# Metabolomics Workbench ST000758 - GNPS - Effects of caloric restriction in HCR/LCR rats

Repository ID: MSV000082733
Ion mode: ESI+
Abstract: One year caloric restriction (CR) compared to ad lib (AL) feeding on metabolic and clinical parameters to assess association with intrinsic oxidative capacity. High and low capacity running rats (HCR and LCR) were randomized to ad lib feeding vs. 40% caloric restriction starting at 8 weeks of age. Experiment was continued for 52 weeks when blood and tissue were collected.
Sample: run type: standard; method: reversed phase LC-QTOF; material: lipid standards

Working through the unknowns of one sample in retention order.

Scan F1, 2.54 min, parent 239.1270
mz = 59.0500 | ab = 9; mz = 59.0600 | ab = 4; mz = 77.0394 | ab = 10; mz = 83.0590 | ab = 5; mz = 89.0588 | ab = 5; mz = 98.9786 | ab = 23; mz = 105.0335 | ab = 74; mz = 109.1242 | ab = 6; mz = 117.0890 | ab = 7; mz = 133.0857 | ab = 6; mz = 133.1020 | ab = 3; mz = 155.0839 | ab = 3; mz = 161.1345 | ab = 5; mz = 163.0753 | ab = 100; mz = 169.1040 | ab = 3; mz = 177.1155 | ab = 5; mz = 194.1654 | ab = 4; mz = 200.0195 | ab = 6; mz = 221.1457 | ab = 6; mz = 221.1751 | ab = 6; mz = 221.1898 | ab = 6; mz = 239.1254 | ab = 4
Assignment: Ion C13H19O4+, likely [M+H]+ of C13H18O4; structure open. This scan alone may not settle the call. Estimated probability 0.78.
Ranked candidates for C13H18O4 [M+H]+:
2-[2-(2-methoxyethoxy)ethoxy]-1-phenylethanone, COCCOCCOCC(=O)c1ccccc1 (0.10)
1-(2-hydroxypropoxy)propan-2-yl benzoate, CC(O)COCC(C)OC(=O)c1ccccc1 (0.07)
none of these (0.83)

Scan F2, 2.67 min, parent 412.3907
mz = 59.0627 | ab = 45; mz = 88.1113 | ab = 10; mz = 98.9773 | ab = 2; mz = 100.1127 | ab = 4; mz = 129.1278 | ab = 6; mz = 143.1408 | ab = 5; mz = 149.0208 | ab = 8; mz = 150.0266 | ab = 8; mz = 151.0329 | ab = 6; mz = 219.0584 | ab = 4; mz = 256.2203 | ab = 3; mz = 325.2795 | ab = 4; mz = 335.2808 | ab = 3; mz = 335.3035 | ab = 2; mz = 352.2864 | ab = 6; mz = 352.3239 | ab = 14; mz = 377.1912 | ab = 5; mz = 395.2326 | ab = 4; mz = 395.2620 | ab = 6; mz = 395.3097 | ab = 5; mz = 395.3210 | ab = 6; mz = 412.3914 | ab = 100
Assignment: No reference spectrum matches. No confident formula. Low-mass fragments fit 129.1278 C8H17O+, 100.1127 C6H14N+, 88.1113 C5H14N+.

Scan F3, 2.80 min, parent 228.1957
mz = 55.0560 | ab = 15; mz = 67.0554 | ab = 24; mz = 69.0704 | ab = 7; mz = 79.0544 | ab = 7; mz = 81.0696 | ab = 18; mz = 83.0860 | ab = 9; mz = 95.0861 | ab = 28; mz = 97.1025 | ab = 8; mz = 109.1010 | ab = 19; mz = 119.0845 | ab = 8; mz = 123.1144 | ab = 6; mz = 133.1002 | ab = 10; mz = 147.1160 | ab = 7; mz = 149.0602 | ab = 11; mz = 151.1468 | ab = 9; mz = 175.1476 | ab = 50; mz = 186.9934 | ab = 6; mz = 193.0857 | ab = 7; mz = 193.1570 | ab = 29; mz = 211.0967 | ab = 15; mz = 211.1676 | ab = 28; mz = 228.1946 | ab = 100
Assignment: Ion formula C13H26NO2+; adduct and structure open.
